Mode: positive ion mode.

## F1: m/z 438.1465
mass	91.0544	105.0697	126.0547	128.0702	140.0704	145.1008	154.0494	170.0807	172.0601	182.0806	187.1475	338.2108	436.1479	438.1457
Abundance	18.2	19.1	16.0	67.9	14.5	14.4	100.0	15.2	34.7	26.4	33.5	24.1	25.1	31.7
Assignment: Candidate ion formulas, none certain: C23H24N3O4S+ 0.15. By mass alone: 91.0544 C7H7+. Commonly read as 91.0544 (benzyl or tropylium), though other structures fit. Elutes at 846 s.

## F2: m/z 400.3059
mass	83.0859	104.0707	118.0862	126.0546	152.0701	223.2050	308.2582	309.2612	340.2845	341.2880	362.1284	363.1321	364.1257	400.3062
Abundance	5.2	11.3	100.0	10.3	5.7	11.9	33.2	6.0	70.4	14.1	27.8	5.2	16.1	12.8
assignment	C6H11+	C4H10NO2+	C5H12NO2+	-	C8H10NO2+	C15H27O+	C19H34NO2+ (loss of C3H8O3)	-	C20H38NO3+ (loss of C2H4O2)	-	-	-	-	precursor
Assignment: Composition C22H42NO5+; not identified further. This scan alone may not settle the call. Elutes at 859 s.

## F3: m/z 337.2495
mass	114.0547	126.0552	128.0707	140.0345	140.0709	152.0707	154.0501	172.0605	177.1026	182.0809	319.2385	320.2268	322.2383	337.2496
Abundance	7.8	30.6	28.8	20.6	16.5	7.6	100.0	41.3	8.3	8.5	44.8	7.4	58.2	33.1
assignment	C5H8NO2+	-	C6H10NO2+	C6H6NO3+	C7H10NO2+	C8H10NO2+	C7H8NO3+	-	C10H13N2O+	C9H12NO3+	C19H31N2O2+ (loss of H2O)	-	-	precursor
Assignment: Tentative composition C19H33N2O3+. Elutes at 792 s.

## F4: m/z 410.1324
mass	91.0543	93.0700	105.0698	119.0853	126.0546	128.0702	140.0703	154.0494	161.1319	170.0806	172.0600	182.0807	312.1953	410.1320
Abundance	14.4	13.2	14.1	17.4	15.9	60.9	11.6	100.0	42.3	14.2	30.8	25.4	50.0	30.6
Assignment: By mass alone: 105.0698 C8H9+, 93.0700 C7H9+, 91.0543 C7H7+. Elutes at 805 s.

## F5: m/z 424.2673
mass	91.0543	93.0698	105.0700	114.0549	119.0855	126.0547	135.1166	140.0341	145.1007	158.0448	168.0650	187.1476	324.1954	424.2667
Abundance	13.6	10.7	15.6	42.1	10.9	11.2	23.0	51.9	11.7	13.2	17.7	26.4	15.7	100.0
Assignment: Candidate ion formulas, none certain: C23H38NO6+ 0.38. By mass alone: 140.0341 C6H6NO3+, 119.0855 C9H11+, 114.0549 C5H8NO2+, 105.0700 C8H9+, 93.0698 C7H9+, 91.0543 C7H7+. Commonly read as 91.0543 (benzyl or tropylium), though other structures fit. Elutes at 812 s.

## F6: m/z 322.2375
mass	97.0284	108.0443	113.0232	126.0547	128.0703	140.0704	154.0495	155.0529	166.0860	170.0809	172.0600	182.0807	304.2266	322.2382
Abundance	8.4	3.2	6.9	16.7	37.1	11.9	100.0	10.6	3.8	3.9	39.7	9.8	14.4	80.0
assignment	C5H5O2+	-	C5H5O3+	-	C6H10NO2+	C7H10NO2+	C7H8NO3+	-	-	-	-	C9H12NO3+	C19H30NO2+ (loss of H2O)	precursor
Assignment: Likely formula C19H31NO3 ([M+H]+, ion C19H32NO3+). Elutes at 845 s.

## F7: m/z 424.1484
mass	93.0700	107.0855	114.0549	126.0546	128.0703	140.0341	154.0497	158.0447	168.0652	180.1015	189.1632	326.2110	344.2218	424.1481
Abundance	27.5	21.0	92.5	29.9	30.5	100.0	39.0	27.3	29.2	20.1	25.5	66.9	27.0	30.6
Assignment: By mass alone: 140.0341 C6H6NO3+, 114.0549 C5H8NO2+, 107.0855 C8H11+, 93.0700 C7H9+. Elutes at 850 s.

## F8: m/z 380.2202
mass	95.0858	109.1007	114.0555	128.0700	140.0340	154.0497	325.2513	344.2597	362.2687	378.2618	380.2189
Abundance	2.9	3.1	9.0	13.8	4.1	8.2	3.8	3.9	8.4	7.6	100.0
assignment	C7H11+	C8H13+	C5H8NO2+	C6H10NO2+	C6H6NO3+	C7H8NO3+	-	-	-	-	precursor
Assignment: Likely formula C22H31NO3 ([M+Na]+, ion C22H31NNaO3+). This ion alone may not settle the call. Elutes at 829 s.

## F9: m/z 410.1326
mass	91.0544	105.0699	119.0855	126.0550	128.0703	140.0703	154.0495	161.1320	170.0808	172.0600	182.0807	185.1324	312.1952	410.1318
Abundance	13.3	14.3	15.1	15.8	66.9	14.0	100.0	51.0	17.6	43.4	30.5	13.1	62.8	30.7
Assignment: By mass alone: 119.0855 C9H11+, 105.0699 C8H9+, 91.0544 C7H7+. Elutes at 837 s.

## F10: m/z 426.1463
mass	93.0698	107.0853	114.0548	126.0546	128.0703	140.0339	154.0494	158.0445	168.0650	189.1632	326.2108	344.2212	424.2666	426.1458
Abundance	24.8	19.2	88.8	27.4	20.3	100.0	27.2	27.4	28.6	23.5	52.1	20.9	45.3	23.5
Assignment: By mass alone: 114.0548 C5H8NO2+, 93.0698 C7H9+. Elutes at 845 s.

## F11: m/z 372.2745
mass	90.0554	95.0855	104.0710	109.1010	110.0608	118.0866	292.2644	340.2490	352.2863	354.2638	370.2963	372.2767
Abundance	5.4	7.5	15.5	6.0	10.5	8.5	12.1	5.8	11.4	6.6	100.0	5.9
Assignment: By mass alone: 118.0866 C5H12NO2+, 104.0710 C4H10NO2+, 95.0855 C7H11+, 90.0554 C3H8NO2+. Elutes at 788 s.

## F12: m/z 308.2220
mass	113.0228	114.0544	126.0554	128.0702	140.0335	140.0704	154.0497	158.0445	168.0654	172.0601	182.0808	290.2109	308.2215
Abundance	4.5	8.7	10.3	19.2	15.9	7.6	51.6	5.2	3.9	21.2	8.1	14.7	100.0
assignment	C5H5O3+	C5H8NO2+	-	C6H10NO2+	C6H6NO3+	C7H10NO2+	C7H8NO3+	-	C8H10NO3+	-	C9H12NO3+	C18H28NO2+ (loss of H2O)	precursor
Assignment: Likely formula C18H29NO3 ([M+H]+, ion C18H30NO3+). Elutes at 816 s.

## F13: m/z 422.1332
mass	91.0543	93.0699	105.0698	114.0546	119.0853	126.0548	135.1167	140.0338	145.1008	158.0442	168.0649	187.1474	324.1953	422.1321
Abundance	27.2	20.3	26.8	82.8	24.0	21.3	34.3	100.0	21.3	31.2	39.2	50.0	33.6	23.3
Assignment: Candidate ion formulas, none certain: C22H20N3O6+ 0.47. By mass alone: 135.1167 C10H15+, 105.0698 C8H9+, 93.0699 C7H9+, 91.0543 C7H7+. Commonly read as 91.0543 (benzyl or tropylium), though other structures fit. Elutes at 810 s.

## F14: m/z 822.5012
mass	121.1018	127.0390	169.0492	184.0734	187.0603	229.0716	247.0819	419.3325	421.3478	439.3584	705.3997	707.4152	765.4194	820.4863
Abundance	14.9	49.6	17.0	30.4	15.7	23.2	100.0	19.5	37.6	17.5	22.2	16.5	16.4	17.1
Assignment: By mass alone: 121.1018 C9H13+. Elutes at 786 s.

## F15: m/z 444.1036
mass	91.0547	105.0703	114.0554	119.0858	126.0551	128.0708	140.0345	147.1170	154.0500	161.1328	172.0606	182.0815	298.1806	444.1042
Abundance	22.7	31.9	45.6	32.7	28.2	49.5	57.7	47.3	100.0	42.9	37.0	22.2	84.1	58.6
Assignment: By mass alone: 161.1328 C12H17+, 147.1170 C11H15+, 119.0858 C9H11+, 114.0554 C5H8NO2+, 105.0703 C8H9+, 91.0547 C7H7+. Commonly read as 91.0547 (benzyl or tropylium), though other structures fit. Elutes at 794 s.

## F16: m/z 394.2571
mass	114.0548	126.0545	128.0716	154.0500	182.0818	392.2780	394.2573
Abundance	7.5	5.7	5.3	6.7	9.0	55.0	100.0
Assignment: By mass alone: 128.0716 C6H10NO2+, 114.0548 C5H8NO2+. Elutes at 798 s.

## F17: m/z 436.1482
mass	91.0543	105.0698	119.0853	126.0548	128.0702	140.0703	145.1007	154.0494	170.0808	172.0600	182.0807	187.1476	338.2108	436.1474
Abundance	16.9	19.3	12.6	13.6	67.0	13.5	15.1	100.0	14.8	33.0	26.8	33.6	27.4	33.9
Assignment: Candidate ion formulas, none certain: C17H26NO12+ 0.46; C23H22N3O6+ 0.26. By mass alone: 119.0853 C9H11+, 105.0698 C8H9+, 91.0543 C7H7+. Commonly read as 91.0543 (benzyl or tropylium), though other structures fit. Elutes at 848 s.

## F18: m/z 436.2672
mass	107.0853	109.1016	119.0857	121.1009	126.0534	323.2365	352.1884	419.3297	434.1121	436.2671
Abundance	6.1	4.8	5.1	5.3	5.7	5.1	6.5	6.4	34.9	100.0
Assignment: By mass alone: 119.0857 C9H11+, 109.1016 C8H13+. Elutes at 827 s.

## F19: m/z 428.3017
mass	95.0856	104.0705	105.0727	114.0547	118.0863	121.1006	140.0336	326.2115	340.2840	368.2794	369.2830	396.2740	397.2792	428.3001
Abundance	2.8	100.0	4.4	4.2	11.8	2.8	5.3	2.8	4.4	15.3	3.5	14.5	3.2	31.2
assignment	-	C4H10NO2+	-	C5H8NO2+	C5H12NO2+	-	C6H6NO3+	-	C20H38NO3+ (loss of C3H4O3)	C21H38NO4+ (loss of C2H4O2)	-	C22H38NO5+ (loss of CH4O)	-	precursor
Assignment: Tentative composition C23H42NO6+. Elutes at 864 s.

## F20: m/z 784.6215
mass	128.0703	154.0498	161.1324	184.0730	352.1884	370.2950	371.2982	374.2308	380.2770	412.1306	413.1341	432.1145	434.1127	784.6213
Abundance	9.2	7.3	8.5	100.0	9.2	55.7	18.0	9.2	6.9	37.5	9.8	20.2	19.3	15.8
assignment	C6H10NO2+	C7H8NO3+	C12H17+	C5H15NO4P+	-	C21H40NO4+	-	-	C22H38NO4+	-	-	-	-	precursor
Assignment: Tentative composition C45H87NO7P+. Elutes at 806 s.

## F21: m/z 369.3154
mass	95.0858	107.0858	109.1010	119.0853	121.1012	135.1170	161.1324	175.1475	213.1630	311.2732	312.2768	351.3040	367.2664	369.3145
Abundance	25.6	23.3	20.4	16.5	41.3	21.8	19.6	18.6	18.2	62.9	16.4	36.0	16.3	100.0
assignment	C7H11+	C8H11+	C8H13+	C9H11+	C9H13+	C10H15+	C12H17+	C13H19+	C16H21+	C23H35+ (loss of C3H6O)	-	C26H39+ (loss of H2O)	-	precursor
Assignment: Tentative composition C26H41O+. This ion alone may not settle the call. Elutes at 823 s.

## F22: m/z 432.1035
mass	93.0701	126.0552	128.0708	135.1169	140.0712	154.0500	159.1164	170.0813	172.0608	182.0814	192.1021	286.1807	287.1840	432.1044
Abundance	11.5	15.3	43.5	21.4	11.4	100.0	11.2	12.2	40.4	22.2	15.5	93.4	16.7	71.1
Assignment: By mass alone: 135.1169 C10H15+, 93.0701 C7H9+. Elutes at 790 s.

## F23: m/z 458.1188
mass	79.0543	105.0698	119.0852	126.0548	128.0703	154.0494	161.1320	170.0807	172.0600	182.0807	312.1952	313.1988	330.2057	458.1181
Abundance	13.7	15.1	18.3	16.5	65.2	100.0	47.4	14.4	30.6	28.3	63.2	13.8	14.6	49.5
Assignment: By mass alone: 105.0698 C8H9+, 79.0543 C6H7+. Elutes at 833 s.

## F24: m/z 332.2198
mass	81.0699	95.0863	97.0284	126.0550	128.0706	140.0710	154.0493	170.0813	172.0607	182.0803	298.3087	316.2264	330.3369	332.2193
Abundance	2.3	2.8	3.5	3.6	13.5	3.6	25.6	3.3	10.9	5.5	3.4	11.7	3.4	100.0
assignment	C6H9+	C7H11+	C5H5O2+	-	C6H10NO2+	C7H10NO2+	C7H8NO3+	C8H12NO3+	-	C9H12NO3+	-	-	-	precursor
Assignment: Likely CCCCCCCCCCCC(=O)c1c(O)c(C)n(C)c1O or a close isomer (C18H31NO3, [M+Na]+). Class: Organooxygen compounds. This ion alone may not settle the call. Elutes at 862 s.

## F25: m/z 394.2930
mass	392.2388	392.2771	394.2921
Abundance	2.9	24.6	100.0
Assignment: Composition C21H41NNaO4+; not identified further. This ion alone may not settle the call. Elutes at 856 s.

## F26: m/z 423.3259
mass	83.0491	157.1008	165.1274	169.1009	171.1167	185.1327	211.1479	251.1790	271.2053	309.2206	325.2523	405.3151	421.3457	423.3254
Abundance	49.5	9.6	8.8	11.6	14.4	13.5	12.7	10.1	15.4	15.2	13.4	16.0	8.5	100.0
assignment	C5H7O+	C12H13+	C11H17O+	C13H13+	C13H15+	C14H17+	C16H19+	C19H23+	C19H27O+	C22H29O+	C23H33O+ (loss of C6H10O)	C29H41O+ (loss of H2O)	-	precursor
Assignment: Tentative composition C29H43O2+. Elutes at 802 s.

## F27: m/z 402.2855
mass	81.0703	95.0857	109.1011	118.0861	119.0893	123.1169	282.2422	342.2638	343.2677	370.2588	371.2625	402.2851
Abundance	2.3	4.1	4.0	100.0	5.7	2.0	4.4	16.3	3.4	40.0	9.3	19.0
assignment	-	C7H11+	-	C5H12NO2+	-	-	C17H32NO2+	C19H36NO4+ (loss of C2H4O2)	-	C20H36NO5+ (loss of CH4O)	-	precursor
Assignment: Tentative composition C21H40NO6+. Elutes at 817 s.

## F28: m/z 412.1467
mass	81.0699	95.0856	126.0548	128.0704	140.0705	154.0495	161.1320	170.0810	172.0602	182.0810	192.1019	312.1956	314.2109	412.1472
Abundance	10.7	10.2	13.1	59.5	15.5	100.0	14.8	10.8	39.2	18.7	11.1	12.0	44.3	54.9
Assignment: By mass alone: 95.0856 C7H11+, 81.0699 C6H9+. Elutes at 852 s.

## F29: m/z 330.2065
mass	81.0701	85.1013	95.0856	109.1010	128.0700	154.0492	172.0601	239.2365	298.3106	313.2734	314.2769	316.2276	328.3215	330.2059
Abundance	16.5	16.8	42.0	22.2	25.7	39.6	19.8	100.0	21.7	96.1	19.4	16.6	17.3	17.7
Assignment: By mass alone: 95.0856 C7H11+, 85.1013 C6H13+, 81.0701 C6H9+. Elutes at 840 s.

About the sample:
Sample origin: Melophlus (sponge)
Preparation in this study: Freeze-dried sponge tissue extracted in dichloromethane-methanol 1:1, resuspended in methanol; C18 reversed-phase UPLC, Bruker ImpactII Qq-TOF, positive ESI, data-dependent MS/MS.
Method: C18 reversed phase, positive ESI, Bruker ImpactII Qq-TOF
Extract: dichloromethane-methanol (1:1)
Material: frozen sponge tissue
Setting: Guam
Title: Mass spec data for marine sponges of disparate phylogeny
